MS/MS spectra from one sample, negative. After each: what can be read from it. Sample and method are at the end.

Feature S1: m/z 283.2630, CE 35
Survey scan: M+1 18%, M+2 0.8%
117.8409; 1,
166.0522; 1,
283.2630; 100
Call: Ion formula C18H35O2-; adduct and structure open. This scan alone may not settle the call. It comes off at 22.9 min.

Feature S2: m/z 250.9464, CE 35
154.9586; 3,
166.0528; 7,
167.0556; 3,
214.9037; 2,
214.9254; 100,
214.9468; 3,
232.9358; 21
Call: Likely inorganic or metal-containing ion. It comes off at 22.9 min.

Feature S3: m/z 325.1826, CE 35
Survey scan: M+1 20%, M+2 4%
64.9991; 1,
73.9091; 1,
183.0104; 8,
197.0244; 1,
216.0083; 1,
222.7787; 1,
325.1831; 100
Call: Ion formula C18H29O3S-; adduct and structure open. This scan alone may not settle the call. It comes off at 22.9 min.

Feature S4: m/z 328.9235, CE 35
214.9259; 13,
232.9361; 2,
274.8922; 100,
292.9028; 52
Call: Likely inorganic or metal-containing ion. It comes off at 22.9 min.

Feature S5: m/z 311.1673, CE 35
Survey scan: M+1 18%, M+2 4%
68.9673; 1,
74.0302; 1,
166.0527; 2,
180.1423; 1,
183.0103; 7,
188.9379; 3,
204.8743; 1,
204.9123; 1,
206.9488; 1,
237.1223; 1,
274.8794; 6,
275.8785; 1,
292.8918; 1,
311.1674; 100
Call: Ion C17H27O3S-, likely [M-H]- of C17H28O3S; structure open. It comes off at 22.9 min.

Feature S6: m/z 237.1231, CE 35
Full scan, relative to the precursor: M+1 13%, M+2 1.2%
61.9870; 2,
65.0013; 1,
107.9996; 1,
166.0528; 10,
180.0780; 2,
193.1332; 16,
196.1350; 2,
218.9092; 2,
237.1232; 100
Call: Best ion formula, uncertain: C12H17N2O3-. This scan alone may not settle the call. It comes off at 23.0 min.

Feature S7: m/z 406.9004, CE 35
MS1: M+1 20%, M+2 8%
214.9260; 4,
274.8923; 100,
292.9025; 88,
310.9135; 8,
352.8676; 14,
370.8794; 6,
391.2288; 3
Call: Likely inorganic or metal-containing ion. It comes off at 23.0 min.

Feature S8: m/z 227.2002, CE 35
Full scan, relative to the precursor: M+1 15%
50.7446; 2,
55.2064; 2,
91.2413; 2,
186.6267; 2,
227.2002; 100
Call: Best ion formula, uncertain: C14H27O2-. This scan alone may not settle the call. It comes off at 23.0 min.

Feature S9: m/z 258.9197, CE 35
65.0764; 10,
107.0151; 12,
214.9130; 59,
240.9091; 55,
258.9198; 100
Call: Likely inorganic or metal-containing ion. It comes off at 23.0 min.

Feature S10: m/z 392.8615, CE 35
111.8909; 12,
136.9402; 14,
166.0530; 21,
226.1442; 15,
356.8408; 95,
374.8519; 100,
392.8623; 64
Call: Losses from the precursor: H2O to 374.8519, 2 H2O to 356.8408. It comes off at 23.1 min.

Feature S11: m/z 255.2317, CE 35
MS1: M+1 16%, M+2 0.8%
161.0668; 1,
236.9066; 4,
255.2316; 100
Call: Best ion formula, uncertain: C16H31O2-. This scan alone may not settle the call. It comes off at 23.1 min.

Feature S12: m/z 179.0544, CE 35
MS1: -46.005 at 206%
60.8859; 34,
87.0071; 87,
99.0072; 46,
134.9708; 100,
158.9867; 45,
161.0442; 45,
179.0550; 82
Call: Ion formula C6H11O6-; adduct and structure open. Much of the strong signal is not assigned to this ion. It comes off at 23.2 min.

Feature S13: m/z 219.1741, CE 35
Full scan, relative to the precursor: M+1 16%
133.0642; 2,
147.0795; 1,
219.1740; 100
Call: Best ion formula, uncertain: C15H23O-. It comes off at 23.3 min.

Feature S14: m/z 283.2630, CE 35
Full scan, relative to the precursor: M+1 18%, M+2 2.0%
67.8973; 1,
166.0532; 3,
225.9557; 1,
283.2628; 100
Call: Ion formula C18H35O2-; adduct and structure open. It comes off at 23.3 min.

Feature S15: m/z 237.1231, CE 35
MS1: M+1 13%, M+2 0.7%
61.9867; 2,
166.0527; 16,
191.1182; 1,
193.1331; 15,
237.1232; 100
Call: Best ion formula, uncertain: C12H17N2O3-. This scan alone may not settle the call. It comes off at 23.4 min.

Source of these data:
Sample origin: Mus musculus
MS platform: Thermo Q Exactive Orbitrap
Sample metadata: time: embryonic day 10; genotype: wild type dam; health: normal pregnancy (euglycemic); material: maternal serum; treatment: 13C-glucose infusion of dam for 3 hours; chromatography: HILIC; SeQuant ZIC-HILIC (150 x 2.1mm,5um)
Dataset: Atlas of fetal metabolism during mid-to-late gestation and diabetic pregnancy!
